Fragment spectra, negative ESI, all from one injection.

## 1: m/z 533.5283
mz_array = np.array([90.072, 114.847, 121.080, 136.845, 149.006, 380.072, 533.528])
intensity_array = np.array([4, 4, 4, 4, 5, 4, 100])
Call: Tentative composition C36H69O2-. This ion alone may not settle the call. Observed at 11.0 min. Collision energy 35.

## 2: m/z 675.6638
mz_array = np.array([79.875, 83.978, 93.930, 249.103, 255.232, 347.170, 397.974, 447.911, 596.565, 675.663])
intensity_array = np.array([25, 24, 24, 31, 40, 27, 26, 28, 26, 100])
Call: Reads as inorganic or metal-containing ion. (p = 0.65). Observed at 11.2 min. Collision energy 35.

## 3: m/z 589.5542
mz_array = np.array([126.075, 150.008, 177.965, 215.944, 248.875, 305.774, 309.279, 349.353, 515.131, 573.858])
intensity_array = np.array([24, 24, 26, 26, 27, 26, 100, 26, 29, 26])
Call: Formula candidates: C39H73O3-, score 0.13. Observed at 8.7 min. Collision energy 35.

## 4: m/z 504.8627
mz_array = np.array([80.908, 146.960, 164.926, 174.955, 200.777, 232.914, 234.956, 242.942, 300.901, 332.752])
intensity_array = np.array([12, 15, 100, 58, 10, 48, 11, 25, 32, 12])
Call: Reads as inorganic or metal-containing ion. (p = 0.80). Observed at 13.1 min. Collision energy 35.

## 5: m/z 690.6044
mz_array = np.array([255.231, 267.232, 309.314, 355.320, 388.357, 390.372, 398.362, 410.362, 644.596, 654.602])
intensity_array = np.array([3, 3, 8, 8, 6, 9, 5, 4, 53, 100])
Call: Tentative composition C43H80NO5-. The spectrum may be mixed. Observed at 9.3 min. Collision energy 35.

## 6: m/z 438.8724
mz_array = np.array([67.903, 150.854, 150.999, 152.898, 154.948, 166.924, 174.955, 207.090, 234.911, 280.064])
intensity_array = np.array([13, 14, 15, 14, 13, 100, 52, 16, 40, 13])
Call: Reads as inorganic or metal-containing ion. This scan alone may not settle the call. (p = 0.78) The spectrum may be mixed. Observed at 15.0 min. Collision energy 35.

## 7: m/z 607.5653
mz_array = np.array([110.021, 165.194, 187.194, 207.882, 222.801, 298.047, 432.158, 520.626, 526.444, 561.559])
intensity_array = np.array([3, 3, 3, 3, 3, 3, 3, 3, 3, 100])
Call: Tentative composition C39H75O4-. (p = 0.84). Observed at 11.7 min. Collision energy 35.
Peak assignments: 561.559 = C38H73O2- loss of CH2O2

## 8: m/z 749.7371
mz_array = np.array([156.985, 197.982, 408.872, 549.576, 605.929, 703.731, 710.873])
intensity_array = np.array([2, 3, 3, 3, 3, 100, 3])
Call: Tentative composition C49H97O4-. (p = 0.80). Observed at 14.7 min. Collision energy 35.
Peak assignments: 703.731 = C48H95O2- loss of CH2O2

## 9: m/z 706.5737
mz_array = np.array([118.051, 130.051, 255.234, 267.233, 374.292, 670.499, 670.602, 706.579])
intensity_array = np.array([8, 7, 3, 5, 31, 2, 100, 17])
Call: Tentative composition C40H81ClNO6-. This ion alone may not settle the call. Observed at 8.7 min. Collision energy 35.

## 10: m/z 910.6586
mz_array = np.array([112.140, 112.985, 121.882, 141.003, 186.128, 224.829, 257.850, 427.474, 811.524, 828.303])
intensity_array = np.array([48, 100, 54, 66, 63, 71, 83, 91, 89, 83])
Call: Tentative composition C49H93NNaO12-. This ion alone may not settle the call. Some main peaks are unassigned, so the spectrum may be mixed. Observed at 9.5 min. Collision energy 35.

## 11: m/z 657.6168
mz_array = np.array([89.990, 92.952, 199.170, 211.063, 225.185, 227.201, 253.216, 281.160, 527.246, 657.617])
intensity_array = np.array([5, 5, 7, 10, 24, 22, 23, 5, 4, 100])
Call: Formula candidates: C44H81O3-, score 0.75. Top candidate: [M-H]- of C44H82O3. If C44H81O3-: fragments: 253.216 C16H29O2-, 227.201 C14H27O2-, 225.185 C14H25O2-, 199.170 C12H23O2-. Observed at 9.8 min. Collision energy 35.

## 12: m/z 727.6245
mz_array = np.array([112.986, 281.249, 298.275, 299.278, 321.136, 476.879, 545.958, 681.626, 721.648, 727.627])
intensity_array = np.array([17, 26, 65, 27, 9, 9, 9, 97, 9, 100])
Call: Tentative composition C43H84NO7-. What was isolated is the M+1 isotope of that ion. Observed at 9.2 min. Collision energy 35.

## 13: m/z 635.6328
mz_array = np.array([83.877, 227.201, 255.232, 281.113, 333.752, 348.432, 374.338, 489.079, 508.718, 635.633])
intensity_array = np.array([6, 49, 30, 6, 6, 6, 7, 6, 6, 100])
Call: Formula candidates: C42H83O3-, score 0.33. Observed at 10.9 min. Collision energy 35.

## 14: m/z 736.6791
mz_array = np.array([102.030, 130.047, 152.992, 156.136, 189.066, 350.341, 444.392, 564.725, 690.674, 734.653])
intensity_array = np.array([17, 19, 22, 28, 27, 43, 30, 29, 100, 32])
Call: Tentative composition C46H90NO5-. Some main peaks are unassigned, so the spectrum may be mixed. Observed at 10.9 min. Collision energy 35.

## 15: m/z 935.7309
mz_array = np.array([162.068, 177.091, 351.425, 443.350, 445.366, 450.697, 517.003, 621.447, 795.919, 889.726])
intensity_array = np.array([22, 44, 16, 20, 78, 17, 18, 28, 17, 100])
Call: Tentative composition C59H99O8-. (p = 0.74). Observed at 10.4 min. Collision energy 35.
Peak assignments: 162.068 = C10H10O2-•; 177.091 = C11H13O2-; 443.350 = C29H47O3-; 445.366 = C29H49O3-; 889.726 = C58H97O6- loss of CH2O2

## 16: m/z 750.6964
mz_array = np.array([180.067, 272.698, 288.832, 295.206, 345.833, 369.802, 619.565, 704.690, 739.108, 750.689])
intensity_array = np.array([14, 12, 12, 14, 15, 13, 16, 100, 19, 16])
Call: Tentative composition C47H92NO5-. This scan alone may not settle the call. Observed at 11.0 min. Collision energy 35.

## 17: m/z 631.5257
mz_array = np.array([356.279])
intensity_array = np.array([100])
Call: Formula candidates: C35H71N2O7-, score 0.14. Observed at 8.6 min. Collision energy 35.

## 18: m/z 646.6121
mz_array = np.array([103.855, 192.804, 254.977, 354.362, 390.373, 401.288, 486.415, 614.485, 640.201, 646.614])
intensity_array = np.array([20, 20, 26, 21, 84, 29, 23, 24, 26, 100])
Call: Composition C42H80NO3-; not identified further. This scan alone may not settle the call. Some main peaks are unassigned, so the spectrum may be mixed. Observed at 9.8 min. Collision energy 35.

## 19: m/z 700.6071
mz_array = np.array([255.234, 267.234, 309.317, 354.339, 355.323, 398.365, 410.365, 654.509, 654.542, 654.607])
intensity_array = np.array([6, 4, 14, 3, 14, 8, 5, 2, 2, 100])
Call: Tentative composition C41H82NO7-. This ion alone may not settle the call. Observed at 9.3 min. Collision energy 35.

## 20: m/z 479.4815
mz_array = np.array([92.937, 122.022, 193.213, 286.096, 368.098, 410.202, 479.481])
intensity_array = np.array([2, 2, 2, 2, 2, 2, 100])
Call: Tentative composition C32H63O2-. Observed at 10.5 min. Collision energy 35.

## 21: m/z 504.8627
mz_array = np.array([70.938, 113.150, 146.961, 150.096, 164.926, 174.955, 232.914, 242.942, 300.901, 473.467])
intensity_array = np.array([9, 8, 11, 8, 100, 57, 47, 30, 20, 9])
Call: Reads as inorganic or metal-containing ion. (p = 0.80). Observed at 13.5 min. Collision energy 35.

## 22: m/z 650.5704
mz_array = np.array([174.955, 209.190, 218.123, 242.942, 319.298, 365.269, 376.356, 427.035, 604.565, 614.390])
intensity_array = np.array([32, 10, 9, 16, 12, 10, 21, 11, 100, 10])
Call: Tentative composition C40H76NO5-. (p = 0.77). Observed at 8.9 min. Collision energy 35.
Peak assignments: 209.190 = C14H25O-; 376.356 = C25H46NO-; 604.565 = C39H74NO3- loss of CH2O2

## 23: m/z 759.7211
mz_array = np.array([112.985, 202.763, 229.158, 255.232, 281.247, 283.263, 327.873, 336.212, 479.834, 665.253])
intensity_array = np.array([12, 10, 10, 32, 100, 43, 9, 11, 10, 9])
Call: Formula candidates: C50H95O4-, score 0.75. If C50H95O4-: fragments: 283.263 C18H35O2-, 281.247 C18H33O2-, 255.232 C16H31O2-, 229.158 C16H21O-. Observed at 12.4 min. Collision energy 35.

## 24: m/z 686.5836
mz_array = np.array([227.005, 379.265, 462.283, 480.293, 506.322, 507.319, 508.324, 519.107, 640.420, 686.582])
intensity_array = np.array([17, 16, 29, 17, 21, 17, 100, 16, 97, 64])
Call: Tentative composition C41H81ClNO4-. This ion alone may not settle the call. Some main peaks are unassigned, so the spectrum may be mixed. Observed at 9.2 min. Collision energy 35.

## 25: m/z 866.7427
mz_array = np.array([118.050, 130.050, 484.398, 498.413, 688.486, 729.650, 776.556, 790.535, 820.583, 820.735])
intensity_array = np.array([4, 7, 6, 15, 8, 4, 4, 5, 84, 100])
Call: Precursor loses CH2O2 to 820.735. Observed at 10.6 min. Collision energy 35.

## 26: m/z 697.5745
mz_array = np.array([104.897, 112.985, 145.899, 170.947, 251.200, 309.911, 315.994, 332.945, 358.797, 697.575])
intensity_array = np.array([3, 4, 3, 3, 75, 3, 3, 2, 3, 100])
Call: Formula candidates: C45H77O5-, score 0.52. Top candidate: [M-H]- of C45H78O5. Observed at 8.1 min. Collision energy 35.

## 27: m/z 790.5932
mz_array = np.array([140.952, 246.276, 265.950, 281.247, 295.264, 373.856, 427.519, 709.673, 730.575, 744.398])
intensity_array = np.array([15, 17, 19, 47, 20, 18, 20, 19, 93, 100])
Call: Tentative composition C43H85NO9P-. Some main peaks are unassigned, so the spectrum may be mixed. Observed at 8.0 min. Collision energy 35.

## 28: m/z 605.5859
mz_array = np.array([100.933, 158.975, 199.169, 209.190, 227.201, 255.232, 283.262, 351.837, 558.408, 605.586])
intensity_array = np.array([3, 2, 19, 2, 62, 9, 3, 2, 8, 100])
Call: Formula candidates: C40H77O3-, score 0.94. Top candidate: [M-H]- of C40H78O3. If C40H77O3-: fragment formulas: 283.262 C18H35O2-, 255.232 C16H31O2-, 227.201 C14H27O2-, 199.169 C12H23O2-. Observed at 9.7 min. Collision energy 35.

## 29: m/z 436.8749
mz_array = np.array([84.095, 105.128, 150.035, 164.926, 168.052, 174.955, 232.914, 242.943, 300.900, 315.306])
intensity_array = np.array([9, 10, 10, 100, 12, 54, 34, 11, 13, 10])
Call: Reads as inorganic or metal-containing ion. (p = 0.80). Observed at 10.7 min. Collision energy 35.

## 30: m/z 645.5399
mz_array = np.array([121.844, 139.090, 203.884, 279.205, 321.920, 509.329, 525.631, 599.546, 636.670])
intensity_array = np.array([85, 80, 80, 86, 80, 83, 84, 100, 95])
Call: Reads as inorganic or metal-containing ion. (p = 0.65). Observed at 7.9 min. Collision energy 35.

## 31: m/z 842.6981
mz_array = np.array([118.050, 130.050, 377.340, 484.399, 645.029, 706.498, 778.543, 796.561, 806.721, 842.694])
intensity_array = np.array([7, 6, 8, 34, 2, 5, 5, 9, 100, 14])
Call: Precursor loses HCl to 806.721. Observed at 10.4 min. Collision energy 35.

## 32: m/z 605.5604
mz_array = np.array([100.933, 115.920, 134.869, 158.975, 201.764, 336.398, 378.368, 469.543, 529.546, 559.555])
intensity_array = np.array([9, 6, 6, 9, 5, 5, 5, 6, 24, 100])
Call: Reads as inorganic or metal-containing ion. (p = 0.65). Observed at 10.0 min. Collision energy 35.

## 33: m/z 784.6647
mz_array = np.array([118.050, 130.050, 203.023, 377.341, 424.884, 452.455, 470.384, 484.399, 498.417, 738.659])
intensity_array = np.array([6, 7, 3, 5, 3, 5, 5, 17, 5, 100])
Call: Tentative composition C46H90NO8-. (p = 0.68). Observed at 9.7 min. Collision energy 35.
Peak assignments: 118.050 = C4H8NO3-; 130.050 = C5H8NO3-; 377.341 = C25H45O2-; 484.399 = C28H54NO5-; 738.659 = C45H88NO6- loss of CH2O2

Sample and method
Sample origin: Homo sapiens
Acquired on: Obitrap ID-X Tribrid
Sample metadata: method: HILIC, negative ESI, metabolomics; time: 872 days post-mortem; decomposition stage: Skeletonised; material: tibial bone; clinical group: deceased body donor
Title: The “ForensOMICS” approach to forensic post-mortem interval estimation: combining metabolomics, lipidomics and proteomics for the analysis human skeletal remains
